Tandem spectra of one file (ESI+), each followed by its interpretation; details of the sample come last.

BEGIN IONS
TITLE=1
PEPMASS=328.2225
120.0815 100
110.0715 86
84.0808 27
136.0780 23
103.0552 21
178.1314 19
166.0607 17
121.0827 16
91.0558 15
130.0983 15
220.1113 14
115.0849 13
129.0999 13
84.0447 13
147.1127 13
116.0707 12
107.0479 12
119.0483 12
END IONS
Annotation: Best ion formula, uncertain: C16H30N3O4+. This scan alone may not settle the call. RT 3.0 min.

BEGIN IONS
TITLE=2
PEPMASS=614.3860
215.1381 100 C10H19N2O3+
129.1020 34 C6H13N2O+
614.3896 34 C28H52N7O8+ precursor
84.0821 20
171.1131 20 C8H15N2O2+
400.2570 18 C20H36N2O6+•
302.1697 17 C13H24N3O5+
382.2433 17
214.1917 13 C11H24N3O+
155.1194 11
185.0931 9
157.0975 9 C7H13N2O2+
313.2275 9 C20H29N2O+
153.1022 9 C8H13N2O+
226.1183 9 C10H16N3O3+
216.1390 8
187.1057 8
136.0754 8 C8H10NO+
END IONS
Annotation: Best ion formula, uncertain: C28H52N7O8+. (p = 0.69). RT 3.1 min.

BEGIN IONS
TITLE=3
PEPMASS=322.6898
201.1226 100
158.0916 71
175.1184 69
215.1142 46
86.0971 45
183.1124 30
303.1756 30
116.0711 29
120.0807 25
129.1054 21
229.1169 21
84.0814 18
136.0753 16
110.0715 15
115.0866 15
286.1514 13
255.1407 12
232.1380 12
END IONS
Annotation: By mass alone: 115.0866 C5H11N2O+. RT 3.1 min.

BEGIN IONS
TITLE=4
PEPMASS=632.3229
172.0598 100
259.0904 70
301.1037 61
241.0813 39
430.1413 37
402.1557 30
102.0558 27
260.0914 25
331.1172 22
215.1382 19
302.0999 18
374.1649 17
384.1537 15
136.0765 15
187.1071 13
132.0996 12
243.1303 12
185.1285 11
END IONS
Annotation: Not annotated. RT 3.1 min.

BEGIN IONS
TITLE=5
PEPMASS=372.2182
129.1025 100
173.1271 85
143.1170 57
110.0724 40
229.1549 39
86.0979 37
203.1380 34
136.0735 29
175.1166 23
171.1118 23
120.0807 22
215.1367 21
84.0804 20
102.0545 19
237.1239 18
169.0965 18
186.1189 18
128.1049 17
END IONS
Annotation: By mass alone: 169.0965 C8H13N2O2+, 129.1025 C6H13N2O+, 102.0545 C4H8NO2+, 84.0804 C5H10N+. Commonly read as 84.0804 (lysine or pipecolate immonium), though other structures fit. RT 3.1 min.

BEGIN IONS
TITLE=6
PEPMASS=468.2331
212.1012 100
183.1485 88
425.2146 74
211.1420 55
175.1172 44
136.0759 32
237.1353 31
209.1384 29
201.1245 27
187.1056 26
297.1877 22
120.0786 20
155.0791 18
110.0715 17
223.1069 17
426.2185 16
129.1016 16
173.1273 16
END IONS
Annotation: By mass alone: 136.0759 C8H10NO+, 129.1016 C6H13N2O+. Commonly read as 136.0759 (tyrosine immonium), though other structures fit. RT 3.2 min.

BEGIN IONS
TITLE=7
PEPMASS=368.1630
120.0815 100
129.1014 36 C6H13N2O+
206.0976 28
110.0707 26 C5H8N3+
158.0952 26 C11H12N+
84.0807 23 C5H10N+
136.0763 20 C8H10NO+
105.0692 17 C8H9+
130.0654 15 C9H8N+
91.0557 14
175.1223 14 C11H15N2+ (loss of C6H11NO4S)
130.0874 14
84.0446 12 C4H6NO+
155.0793 11
121.0828 10
190.0854 9 C11H12NO2+ (loss of C6H14N2O2S)
103.0550 9
115.0557 8
END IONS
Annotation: Best ion formula, uncertain: C17H26N3O4S+. This scan alone may not settle the call. (p = 0.89). RT 3.2 min.

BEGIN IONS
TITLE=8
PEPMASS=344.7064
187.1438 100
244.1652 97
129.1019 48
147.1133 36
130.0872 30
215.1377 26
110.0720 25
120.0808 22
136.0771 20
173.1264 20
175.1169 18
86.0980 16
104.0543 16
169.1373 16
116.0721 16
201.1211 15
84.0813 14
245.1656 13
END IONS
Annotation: By mass alone: 129.1019 C6H13N2O+. RT 3.2 min.

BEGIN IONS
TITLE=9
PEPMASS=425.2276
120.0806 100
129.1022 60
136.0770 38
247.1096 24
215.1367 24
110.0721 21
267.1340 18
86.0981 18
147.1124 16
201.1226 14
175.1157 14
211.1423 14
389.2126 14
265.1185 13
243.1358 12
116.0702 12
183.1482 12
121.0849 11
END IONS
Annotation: By mass alone: 147.1124 C6H15N2O2+, 129.1022 C6H13N2O+, 116.0702 C5H10NO2+. RT 3.2 min.

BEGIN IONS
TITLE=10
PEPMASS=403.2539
143.1177 100 C7H15N2O+
136.0761 77 C8H10NO+
86.0977 64
110.0720 61
173.1276 26 C8H17N2O2+
129.1042 19
183.1119 16 C9H15N2O2+
141.1024 16 C7H13N2O+
116.0698 15 C5H10NO2+
127.0835 14
156.0789 13
107.0476 11 C5H5N3+•
157.1330 11 C8H17N2O+
134.0599 11 C8H8NO+
102.0551 10 C4H8NO2+
147.1114 10
130.0845 10
169.0957 10
END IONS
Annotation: Likely formula C18H34N4O6 ([M+H]+, ion C18H35N4O6+). This scan alone may not settle the call. (p = 0.79). RT 3.2 min.

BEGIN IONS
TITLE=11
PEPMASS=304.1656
159.0902 100
132.0800 92 C9H10N+ (loss of C7H12N2O3)
144.0795 56 C10H10N+ (loss of C6H12N2O3)
130.0651 42 C9H8N+ (loss of C7H14N2O3)
142.0659 40
110.0717 34 C5H8N3+ (loss of C11H14O3)
117.0573 25 C8H7N+•
120.0810 24
170.0591 17 C11H8NO+ (loss of C5H14N2O2)
91.0580 12
115.0546 11 C9H7+ (loss of C7H15N3O3)
84.0821 11
143.0690 10
171.0625 10
131.0699 9
160.0938 9
111.0947 7
148.0835 7
END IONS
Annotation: Composition C16H22N3O3+; not identified further. Likely class: Carboxylic acids and derivatives. (p = 1.00). RT 3.2 min.

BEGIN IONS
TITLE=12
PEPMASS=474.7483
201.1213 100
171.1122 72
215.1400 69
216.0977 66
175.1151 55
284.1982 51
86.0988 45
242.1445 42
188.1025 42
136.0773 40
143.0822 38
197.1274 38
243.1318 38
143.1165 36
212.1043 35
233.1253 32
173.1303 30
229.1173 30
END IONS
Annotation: By mass alone: 171.1122 C8H15N2O2+. RT 3.2 min.

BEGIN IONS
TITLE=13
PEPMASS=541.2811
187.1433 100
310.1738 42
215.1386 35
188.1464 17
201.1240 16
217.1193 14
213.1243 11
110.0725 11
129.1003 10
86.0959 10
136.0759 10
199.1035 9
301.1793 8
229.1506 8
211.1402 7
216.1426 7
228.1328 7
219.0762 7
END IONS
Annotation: By mass alone: 136.0759 C8H10NO+, 86.0959 C5H12N+. RT 3.2 min.

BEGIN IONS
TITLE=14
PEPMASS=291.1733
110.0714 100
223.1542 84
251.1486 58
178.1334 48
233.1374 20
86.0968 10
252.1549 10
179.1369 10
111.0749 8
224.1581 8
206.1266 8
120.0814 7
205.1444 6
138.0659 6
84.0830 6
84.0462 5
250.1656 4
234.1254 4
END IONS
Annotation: By mass alone: 86.0968 C5H12N+. RT 3.2 min.

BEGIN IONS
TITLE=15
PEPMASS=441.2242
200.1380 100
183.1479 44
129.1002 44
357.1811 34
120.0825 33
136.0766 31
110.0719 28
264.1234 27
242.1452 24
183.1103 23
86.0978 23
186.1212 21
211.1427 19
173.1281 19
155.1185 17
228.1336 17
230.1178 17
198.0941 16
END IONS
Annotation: By mass alone: 173.1281 C8H17N2O2+. RT 3.3 min.

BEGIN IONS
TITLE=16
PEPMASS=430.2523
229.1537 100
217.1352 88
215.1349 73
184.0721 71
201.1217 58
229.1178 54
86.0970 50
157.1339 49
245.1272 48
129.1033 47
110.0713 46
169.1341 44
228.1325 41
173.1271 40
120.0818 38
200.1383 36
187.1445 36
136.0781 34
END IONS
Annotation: Not annotated. RT 3.3 min.

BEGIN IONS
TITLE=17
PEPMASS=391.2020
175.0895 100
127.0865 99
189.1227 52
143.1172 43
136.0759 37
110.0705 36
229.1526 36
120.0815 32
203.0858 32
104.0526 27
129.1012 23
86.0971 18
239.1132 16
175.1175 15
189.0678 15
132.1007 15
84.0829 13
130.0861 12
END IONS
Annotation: By mass alone: 136.0759 C8H10NO+, 130.0861 C6H12NO2+, 127.0865 C6H11N2O+, 110.0705 C5H8N3+. Commonly read as 136.0759 (tyrosine immonium), 110.0705 (histidine immonium), though other structures fit. RT 3.3 min.

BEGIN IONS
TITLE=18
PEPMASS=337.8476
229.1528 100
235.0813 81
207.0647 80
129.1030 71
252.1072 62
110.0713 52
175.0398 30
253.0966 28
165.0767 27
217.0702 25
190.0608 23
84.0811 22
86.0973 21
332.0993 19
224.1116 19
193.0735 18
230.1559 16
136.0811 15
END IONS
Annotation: By mass alone: 84.0811 C5H10N+. Commonly read as 84.0811 (lysine or pipecolate immonium), though other structures fit. RT 3.3 min.

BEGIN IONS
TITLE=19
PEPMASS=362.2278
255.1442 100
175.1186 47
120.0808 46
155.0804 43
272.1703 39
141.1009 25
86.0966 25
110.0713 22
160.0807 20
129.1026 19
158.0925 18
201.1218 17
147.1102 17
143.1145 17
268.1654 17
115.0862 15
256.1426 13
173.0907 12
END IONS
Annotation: By mass alone: 129.1026 C6H13N2O+, 115.0862 C5H11N2O+, 86.0966 C5H12N+. Commonly read as 86.0966 (leucine or isoleucine immonium), though other structures fit. RT 3.3 min.

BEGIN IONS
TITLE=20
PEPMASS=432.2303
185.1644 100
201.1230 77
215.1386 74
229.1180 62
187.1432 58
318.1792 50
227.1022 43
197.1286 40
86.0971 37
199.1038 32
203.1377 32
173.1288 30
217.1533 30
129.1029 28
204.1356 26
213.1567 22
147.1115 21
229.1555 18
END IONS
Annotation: Unassigned. RT 3.3 min.

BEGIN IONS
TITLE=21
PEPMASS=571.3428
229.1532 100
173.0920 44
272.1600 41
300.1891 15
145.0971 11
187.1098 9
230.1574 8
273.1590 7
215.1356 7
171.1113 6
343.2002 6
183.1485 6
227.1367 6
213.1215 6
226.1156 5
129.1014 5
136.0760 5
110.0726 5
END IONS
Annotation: By mass alone: 173.0920 C7H13N2O3+, 145.0971 C6H13N2O2+. RT 3.3 min.

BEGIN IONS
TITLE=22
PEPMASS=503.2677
229.1536 100 C11H21N2O3+
252.1075 24 C9H18NO7+
243.1327 24 C11H19N2O4+
215.1382 18 C10H19N2O3+
129.1021 17 C6H13N2O+
235.0812 16
285.1338 12
110.0712 10 C5H8N3+
224.1116 8 C8H18NO6+
230.1570 8
213.0847 7
367.1357 7
197.1264 7
257.1388 7 C14H17N4O+
244.1346 6
503.2626 6
136.0744 6 C8H10NO+
247.1084 5
END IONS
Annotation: Likely formula C22H38N4O9 ([M+H]+, ion C22H39N4O9+). This scan alone may not settle the call. (p = 0.74). RT 3.3 min.
Candidates for C22H38N4O9 [M+H]+, with the chance of each: CC(C)CC(N)C(=O)NC(CCC(=O)O)C(=O)NC(CCC(=O)O)C(=O)NC(CC(C)C)C(=O)O: 0.24 | other: 0.76

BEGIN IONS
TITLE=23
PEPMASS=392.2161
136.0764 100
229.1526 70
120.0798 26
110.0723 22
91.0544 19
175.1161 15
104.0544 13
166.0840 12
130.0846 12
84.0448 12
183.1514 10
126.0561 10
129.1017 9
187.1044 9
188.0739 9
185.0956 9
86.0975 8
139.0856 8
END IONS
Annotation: Likely formula C20H29N3O5 ([M+H]+, ion C20H30N3O5+). RT 3.3 min.

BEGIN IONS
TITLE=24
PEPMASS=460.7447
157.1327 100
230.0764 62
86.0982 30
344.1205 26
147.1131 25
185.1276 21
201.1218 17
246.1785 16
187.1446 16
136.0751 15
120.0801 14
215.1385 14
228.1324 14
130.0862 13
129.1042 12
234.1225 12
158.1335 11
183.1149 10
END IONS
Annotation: By mass alone: 136.0751 C8H10NO+, 130.0862 C6H12NO2+. RT 3.3 min.

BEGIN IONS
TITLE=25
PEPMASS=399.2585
215.1384 100 C10H19N2O3+ (loss of C9H16N2O2)
120.0821 65
110.0720 60
169.0985 35
136.0741 31 C6H8N4+•
143.1175 28 C7H15N2O+
175.1204 27
116.0747 25
141.1024 24 C7H13N2O+
199.1042 24 C4H15N4O5+
244.1665 21
129.1016 20 C6H13N2O+
84.0815 18 C5H10N+
195.0925 18
137.0813 17
184.0692 17
227.1048 16
185.0917 16 C8H13N2O3+
END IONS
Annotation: Likely formula C19H34N4O5 ([M+H]+, ion C19H35N4O5+). This scan alone may not settle the call. (p = 0.72). RT 3.3 min.

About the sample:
Organism or sample type: Mus musculus
Mass spectrometer: maXis
Study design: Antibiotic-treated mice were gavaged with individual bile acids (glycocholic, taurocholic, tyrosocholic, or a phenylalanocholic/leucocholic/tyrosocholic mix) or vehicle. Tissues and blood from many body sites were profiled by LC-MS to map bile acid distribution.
Health: healthy
Extract: methanol-water (7:3)
Method: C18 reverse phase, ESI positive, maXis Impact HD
Treatment: gavage of Glycocholic acid
Background: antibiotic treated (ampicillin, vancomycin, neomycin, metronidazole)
Material: caecum
Data set: Antibiotic Mice All Tissue
